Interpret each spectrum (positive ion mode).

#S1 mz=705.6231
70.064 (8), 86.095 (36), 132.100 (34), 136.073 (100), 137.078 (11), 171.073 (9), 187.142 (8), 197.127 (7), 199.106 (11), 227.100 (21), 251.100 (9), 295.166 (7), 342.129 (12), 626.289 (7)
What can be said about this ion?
By mass alone: 86.095 C5H12N+, 70.064 C4H8N+. Often a marker: 86.095 (leucine or isoleucine immonium); isomers are possible. tR 232 s.

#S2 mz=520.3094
86.095 (23, C5H12N+), 120.079 (72), 132.100 (10), 143.116 (52, C7H15N2O+), 171.111 (22, C8H15N2O2+), 191.115 (100, C11H15N2O+), 192.119 (12), 205.096 (13, C11H13N2O2+), 219.110 (84, C12H15N2O2+), 220.114 (12), 245.183 (9, C12H25N2O3+), 276.131 (85, C14H18N3O3+), 277.133 (14), 361.219 (10, C19H29N4O3+)
What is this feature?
Tentatively CCC(C)C(NC(=O)C(C)NC(=O)CNC(=O)C(N)Cc1ccccc1)C(=O)NC(CC(C)C)C(=O)O or a related isomer (C26H41N5O6, [M+H]+). Likely class: Polypeptides. tR 233 s.

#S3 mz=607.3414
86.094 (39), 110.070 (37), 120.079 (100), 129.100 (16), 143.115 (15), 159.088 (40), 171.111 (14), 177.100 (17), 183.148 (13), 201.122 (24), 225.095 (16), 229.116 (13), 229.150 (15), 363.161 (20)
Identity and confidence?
By mass alone: 110.070 C5H8N3+. Often a marker: 110.070 (histidine immonium); isomers are possible. tR 236 s.

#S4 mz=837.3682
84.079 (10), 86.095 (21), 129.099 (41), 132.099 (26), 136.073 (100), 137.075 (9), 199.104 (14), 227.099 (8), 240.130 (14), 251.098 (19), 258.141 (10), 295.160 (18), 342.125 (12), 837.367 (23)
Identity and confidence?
By mass alone: 86.095 C5H12N+, 84.079 C5H10N+. Often a marker: 86.095 (leucine or isoleucine immonium); isomers are possible. tR 229 s.

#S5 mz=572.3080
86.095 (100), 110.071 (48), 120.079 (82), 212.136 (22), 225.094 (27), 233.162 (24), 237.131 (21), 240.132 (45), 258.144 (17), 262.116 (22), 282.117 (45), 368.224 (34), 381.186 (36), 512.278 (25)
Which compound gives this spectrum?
By mass alone: 86.095 C5H12N+. Often a marker: 86.095 (leucine or isoleucine immonium); isomers are possible. tR 234 s.

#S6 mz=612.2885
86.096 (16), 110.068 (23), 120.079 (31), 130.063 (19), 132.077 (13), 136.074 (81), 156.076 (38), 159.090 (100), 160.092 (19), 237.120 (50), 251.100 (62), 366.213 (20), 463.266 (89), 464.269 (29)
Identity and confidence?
By mass alone: 159.090 C10H11N2+, 86.096 C5H12N+. Often a marker: 159.090 (tryptophan immonium), 86.096 (leucine or isoleucine immonium); isomers are possible. tR 242 s.

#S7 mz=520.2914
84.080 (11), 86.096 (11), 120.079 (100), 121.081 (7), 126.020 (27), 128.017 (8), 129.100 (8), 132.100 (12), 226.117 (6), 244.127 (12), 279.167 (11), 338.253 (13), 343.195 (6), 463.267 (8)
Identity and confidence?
By mass alone: 86.096 C5H12N+, 84.080 C5H10N+. tR 244 s.

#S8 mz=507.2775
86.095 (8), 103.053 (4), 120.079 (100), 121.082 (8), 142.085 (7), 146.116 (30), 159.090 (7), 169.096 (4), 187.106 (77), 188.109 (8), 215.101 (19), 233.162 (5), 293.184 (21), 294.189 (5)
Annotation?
By mass alone: 159.090 C10H11N2+, 86.095 C5H12N+. tR 243 s.

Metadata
Source: Mus musculus
Mass spectrometer: maXis
Method: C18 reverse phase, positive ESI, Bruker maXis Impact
Health: unhealthy (Salmonella infected)
Extract: 50% methanol
Time: day 15
Material: feces
Sex: female
Treatment: Salmonella infection
Project: SEED - Mouse Fecal Samples
Keywords: mouse, fecal, CMI, SEED
